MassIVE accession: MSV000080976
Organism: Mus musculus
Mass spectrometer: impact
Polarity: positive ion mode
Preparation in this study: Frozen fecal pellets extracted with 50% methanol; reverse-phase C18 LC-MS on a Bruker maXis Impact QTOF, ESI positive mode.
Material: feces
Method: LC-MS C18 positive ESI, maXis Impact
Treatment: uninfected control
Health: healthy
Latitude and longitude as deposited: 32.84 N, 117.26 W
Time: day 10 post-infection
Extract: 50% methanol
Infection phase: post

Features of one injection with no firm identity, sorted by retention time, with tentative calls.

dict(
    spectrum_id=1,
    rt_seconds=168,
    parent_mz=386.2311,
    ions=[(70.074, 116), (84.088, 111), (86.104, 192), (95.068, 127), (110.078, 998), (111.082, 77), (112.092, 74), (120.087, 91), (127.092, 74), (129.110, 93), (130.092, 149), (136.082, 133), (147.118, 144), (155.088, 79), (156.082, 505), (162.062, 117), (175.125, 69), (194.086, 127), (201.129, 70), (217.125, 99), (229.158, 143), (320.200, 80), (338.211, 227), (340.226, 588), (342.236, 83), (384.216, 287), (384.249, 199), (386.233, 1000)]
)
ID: Ion formula probably C18H32N3O6+. A better scan would help confirm this.

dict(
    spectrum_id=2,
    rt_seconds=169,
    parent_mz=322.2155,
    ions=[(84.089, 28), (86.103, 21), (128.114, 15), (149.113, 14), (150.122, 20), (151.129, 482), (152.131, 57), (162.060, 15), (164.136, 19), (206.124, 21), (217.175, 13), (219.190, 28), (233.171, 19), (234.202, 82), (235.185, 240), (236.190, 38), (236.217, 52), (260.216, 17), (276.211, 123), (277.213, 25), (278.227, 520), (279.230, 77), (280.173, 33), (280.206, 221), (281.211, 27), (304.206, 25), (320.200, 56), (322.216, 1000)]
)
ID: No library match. No formula scored well. Neutral losses: C2H2O to 280.206, CO2 to 278.227, CH2O2 to 276.211.

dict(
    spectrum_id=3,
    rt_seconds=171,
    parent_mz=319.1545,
    ions=[(111.062, 25), (113.078, 28), (120.088, 29), (127.081, 25), (132.051, 60), (134.066, 32), (140.087, 37), (150.061, 66), (151.067, 40), (151.129, 81), (187.093, 35), (230.097, 27), (231.081, 269), (232.085, 32), (233.144, 83), (235.185, 40), (257.108, 42), (259.123, 371), (260.125, 53), (261.135, 36), (276.211, 23), (277.133, 1000, "C13H17N4O3+ (loss of CH2N2)"), (278.137, 114), (278.227, 63), (284.118, 142, "C14H14N5O2+ (loss of H2O + NH3)"), (285.120, 24), (302.129, 351, "C14H16N5O3+ (loss of NH3)"), (303.133, 36)]
)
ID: Ion formula probably C14H19N6O3+. A better scan would help confirm this.

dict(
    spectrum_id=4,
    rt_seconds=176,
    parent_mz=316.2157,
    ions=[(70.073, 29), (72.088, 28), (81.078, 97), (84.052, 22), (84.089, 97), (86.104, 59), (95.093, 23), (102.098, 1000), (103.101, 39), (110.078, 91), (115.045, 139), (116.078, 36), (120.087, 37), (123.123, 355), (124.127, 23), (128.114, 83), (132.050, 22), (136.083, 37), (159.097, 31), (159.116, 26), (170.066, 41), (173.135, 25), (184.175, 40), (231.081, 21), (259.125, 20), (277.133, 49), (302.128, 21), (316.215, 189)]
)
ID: Ion formula probably C16H30NO5+. A better scan would help confirm this. Much of the strong signal is not assigned to this ion.

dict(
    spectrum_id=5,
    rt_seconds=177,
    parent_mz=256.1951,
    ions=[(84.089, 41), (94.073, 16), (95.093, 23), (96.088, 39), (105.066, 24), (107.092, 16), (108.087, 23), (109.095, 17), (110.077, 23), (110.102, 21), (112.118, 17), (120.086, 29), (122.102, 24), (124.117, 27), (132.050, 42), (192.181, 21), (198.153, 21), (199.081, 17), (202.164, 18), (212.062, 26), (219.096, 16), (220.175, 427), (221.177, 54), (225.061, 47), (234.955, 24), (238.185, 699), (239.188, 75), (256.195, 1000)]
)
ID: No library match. No formula scored well. Neutral losses: H2O to 238.185, 2 H2O to 220.175.

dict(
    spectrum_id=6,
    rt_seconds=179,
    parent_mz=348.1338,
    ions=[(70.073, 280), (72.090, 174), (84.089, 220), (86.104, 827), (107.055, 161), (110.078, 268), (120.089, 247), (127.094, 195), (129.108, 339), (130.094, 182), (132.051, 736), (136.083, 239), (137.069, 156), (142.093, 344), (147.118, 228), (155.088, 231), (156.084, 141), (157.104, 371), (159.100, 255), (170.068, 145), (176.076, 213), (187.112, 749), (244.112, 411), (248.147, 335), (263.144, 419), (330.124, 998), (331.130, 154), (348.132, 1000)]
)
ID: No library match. No formula scored well. Neutral losses: H2O to 330.124. Low-mass fragments fit 147.118 C11H15+.

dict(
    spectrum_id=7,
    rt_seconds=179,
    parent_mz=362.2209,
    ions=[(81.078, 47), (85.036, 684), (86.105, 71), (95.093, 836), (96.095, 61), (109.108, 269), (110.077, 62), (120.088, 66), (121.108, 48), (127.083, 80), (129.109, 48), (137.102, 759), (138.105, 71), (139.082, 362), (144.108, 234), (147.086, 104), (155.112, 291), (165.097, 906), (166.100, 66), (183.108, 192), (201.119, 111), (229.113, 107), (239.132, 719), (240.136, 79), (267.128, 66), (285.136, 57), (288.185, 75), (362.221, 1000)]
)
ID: Ion formula probably C17H32NO7+.

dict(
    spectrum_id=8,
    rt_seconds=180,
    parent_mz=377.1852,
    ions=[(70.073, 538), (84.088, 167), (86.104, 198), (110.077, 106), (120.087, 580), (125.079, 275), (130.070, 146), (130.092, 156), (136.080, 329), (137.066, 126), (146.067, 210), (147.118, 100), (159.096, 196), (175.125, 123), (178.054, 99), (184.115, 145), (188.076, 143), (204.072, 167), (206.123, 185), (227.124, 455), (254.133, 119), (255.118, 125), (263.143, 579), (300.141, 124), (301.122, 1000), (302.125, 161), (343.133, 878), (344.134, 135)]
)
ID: Ion formula probably C18H25N4O5+. A better scan would help confirm this.

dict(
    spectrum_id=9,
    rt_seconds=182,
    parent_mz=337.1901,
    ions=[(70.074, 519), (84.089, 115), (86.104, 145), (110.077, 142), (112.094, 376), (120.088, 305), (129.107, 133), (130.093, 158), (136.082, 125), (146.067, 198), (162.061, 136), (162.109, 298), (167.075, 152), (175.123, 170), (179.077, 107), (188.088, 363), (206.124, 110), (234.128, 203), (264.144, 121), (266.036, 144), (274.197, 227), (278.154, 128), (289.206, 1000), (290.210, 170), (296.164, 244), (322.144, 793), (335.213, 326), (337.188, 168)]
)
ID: Reads as calcium adduct ion (CaC18H33OS+).

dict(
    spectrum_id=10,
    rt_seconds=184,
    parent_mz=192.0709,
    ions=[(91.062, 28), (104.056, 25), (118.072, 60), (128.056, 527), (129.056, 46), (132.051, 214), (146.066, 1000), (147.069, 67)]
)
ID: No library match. No formula scored well. Neutral losses: CH2O2 to 146.066, C2H4O2 to 132.051, CH2O2 + H2O to 128.056.

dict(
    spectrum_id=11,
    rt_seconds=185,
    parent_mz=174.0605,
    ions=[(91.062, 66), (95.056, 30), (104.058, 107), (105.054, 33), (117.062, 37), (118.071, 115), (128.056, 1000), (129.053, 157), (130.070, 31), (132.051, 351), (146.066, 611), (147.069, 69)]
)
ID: Ion formula probably C7H12NO2S+. Another ion of the same compound would help confirm this.

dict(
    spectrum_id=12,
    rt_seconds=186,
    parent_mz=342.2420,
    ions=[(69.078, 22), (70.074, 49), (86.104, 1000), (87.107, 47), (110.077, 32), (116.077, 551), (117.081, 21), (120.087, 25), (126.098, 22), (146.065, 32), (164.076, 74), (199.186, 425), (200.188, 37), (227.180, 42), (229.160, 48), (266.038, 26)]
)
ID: Ion formula probably C17H32N3O4+. Much of the strong signal is not assigned to this ion.

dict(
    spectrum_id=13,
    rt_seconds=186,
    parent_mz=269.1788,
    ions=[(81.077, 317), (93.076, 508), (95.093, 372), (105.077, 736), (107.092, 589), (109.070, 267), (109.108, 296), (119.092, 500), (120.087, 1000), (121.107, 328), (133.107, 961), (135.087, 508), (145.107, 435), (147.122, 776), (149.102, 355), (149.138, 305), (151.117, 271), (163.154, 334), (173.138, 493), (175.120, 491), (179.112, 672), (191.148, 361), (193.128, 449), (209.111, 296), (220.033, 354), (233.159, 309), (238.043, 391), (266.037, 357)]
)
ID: Ion formula probably C15H25O4+. A better scan would help confirm this. Much of the strong signal is not assigned to this ion.

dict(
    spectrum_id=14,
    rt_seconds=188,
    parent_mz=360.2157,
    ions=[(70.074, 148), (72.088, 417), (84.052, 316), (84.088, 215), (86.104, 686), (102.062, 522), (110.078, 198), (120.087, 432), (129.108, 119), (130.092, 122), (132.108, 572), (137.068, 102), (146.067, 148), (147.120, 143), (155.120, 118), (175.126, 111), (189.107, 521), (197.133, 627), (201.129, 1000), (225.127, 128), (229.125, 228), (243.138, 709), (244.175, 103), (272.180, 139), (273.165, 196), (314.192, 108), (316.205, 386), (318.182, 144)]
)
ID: Ion C16H30N3O6+, likely [M+H]+ of C16H29N3O6; structure open.

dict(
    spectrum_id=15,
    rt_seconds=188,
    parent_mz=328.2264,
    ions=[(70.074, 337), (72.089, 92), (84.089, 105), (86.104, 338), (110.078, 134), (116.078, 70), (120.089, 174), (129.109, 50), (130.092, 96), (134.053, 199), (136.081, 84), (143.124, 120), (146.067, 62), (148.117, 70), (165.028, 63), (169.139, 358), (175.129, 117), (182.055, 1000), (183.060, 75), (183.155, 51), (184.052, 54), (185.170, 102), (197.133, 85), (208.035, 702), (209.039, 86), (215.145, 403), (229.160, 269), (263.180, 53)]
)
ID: Ion formula probably C16H30N3O4+. A better scan would help confirm this. Much of the strong signal is not assigned to this ion.

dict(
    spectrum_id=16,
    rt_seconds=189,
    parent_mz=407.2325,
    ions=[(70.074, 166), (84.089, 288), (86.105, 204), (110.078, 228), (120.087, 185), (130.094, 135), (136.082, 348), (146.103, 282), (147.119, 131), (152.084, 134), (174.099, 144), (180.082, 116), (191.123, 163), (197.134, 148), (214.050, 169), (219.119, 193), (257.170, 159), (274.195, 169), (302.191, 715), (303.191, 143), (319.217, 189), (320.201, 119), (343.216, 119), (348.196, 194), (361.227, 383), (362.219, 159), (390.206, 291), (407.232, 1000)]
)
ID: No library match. No formula scored well. Neutral losses: NH3 to 390.206, CH2O2 to 361.227, CH2O2 + H2O to 343.216.

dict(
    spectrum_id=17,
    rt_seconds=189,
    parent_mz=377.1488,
    ions=[(70.074, 24), (84.089, 25), (86.104, 25), (110.078, 32), (120.087, 44), (129.108, 25), (136.082, 37), (164.076, 52), (166.092, 28), (172.093, 187), (184.100, 21), (198.072, 43, "C4H12N3O6+"), (200.087, 60), (216.082, 124, "C16H10N+"), (243.092, 1000), (244.095, 141), (359.139, 47, "C17H19N4O5+ (loss of H2O)"), (377.149, 279, "C17H21N4O6+ (precursor)")]
)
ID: Tentatively Riboflavin, Cc1cc2nc3c(=O)[nH]c(=O)nc-3n(CC(O)C(O)C(O)CO)c2cc1C (C17H20N4O6, [M+H]+). A better scan would help confirm this.
Structure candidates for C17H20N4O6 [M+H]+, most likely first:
Riboflavin, Cc1cc2nc3c(=O)[nH]c(=O)nc-3n(CC(O)C(O)C(O)CO)c2cc1C: 52%
Cc1ccc2c(nc3c(=O)[nH]c(=O)nc-3n2CC(O)C(O)C(O)CO)c1C: 7%
Cc1cc2nc3[nH]c(=O)n(CC(O)C(O)C(O)CO)c(=O)c3nc2cc1C: 4%
not listed: 37%

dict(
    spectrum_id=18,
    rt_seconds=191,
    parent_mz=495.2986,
    ions=[(84.089, 22), (100.083, 36), (112.119, 61), (129.145, 42), (136.082, 26), (155.124, 84), (156.127, 15), (169.139, 21), (171.155, 15), (180.107, 20), (213.096, 18), (225.096, 71), (229.208, 22), (253.091, 29), (271.101, 30), (324.164, 20, "C20H22NO3+"), (350.178, 46, "C22H24NO3+"), (368.189, 19, "C22H26NO4+"), (369.188, 16, "C26H25O2+"), (421.215, 91, "C25H29N2O4+ (loss of C3H10N2)"), (422.218, 27), (452.257, 87, "C26H34N3O4+ (loss of C2H5N)"), (453.258, 28), (466.273, 279, "C27H36N3O4+ (loss of CH3N)"), (467.275, 100), (478.273, 110, "C28H36N3O4+ (loss of NH3)"), (479.276, 39), (495.299, 1000, "C28H39N4O4+ (precursor)")]
)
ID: Ion C28H39N4O4+, likely [M+H]+ of C28H38N4O4; structure open. A better scan would help confirm this.
Structure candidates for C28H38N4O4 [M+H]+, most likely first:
O=C1CC2NCCCNCCCCN(CCCN1)C(=O)CCc1ccc(O)c(c1)Oc1ccc2cc1 (in silico): 11%
O=C1CC2NCCCNCCCCN(CCCN1)C(=O)C(Cc1ccc(O)cc1)c1cc2ccc1O (in silico): 3%
not listed: 86%

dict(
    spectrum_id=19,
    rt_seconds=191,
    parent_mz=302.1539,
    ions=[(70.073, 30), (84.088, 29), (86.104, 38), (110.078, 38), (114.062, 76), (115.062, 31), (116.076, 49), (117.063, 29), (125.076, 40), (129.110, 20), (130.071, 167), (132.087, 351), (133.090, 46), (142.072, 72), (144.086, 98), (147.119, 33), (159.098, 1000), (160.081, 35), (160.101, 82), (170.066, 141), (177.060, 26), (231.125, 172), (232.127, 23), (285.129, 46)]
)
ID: Ion formula probably C16H20N3O3+. A better scan would help confirm this. Much of the strong signal is not assigned to this ion.
